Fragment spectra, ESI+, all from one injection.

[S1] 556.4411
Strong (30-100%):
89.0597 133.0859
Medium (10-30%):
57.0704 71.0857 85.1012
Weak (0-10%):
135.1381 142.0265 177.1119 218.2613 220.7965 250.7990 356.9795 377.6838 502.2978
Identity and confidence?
Main product ions: 133.0859 C6H13O3+, 89.0597 C4H9O2+, 57.0704 C4H9+. [M+NH4]+ of C28H58O9; probably Octaethylene glycol monododecyl ether, CCCCCCCCCCCCOCCOCCOCCOCCOCCOCCOCCOCCO or a near isomer. Class: Organooxygen compounds. Estimated probability 0.73. Retention 7.1 min.
Possible structures for C28H58O9 [M+NH4]+ (probability): Octaethylene glycol monododecyl ether, CCCCCCCCCCCCOCCOCCOCCOCCOCCOCCOCCOCCO 73%; not listed 27%

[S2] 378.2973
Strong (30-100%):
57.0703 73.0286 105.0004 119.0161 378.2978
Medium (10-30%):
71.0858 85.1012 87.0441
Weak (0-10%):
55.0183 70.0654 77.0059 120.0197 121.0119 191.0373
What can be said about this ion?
By mass alone: 73.0286 C3H5O2+, 71.0858 C5H11+, 57.0703 C4H9+. Retention 7.1 min.

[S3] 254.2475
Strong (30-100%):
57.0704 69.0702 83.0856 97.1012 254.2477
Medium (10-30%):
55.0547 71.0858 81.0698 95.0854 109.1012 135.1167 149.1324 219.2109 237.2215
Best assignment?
Losses from the precursor: NH3 to 237.2215, H2O + NH3 to 219.2109. Assigned ions: 97.1012 C7H13+, 83.0856 C6H11+, 69.0702 C5H9+, 57.0704 C4H9+. Ion C16H32NO+, likely [M+H]+ of C16H31NO; structure open. Class: Fatty Acyls. Estimated probability 0.75. Retention 7.1 min.

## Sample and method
Organism: Homo sapiens
MS platform: Q Exactive
Preparation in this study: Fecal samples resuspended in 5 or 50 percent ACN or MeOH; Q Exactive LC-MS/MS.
Extract: 50% acetonitrile
Material: feces
Data set: Fecal characterization test dataset
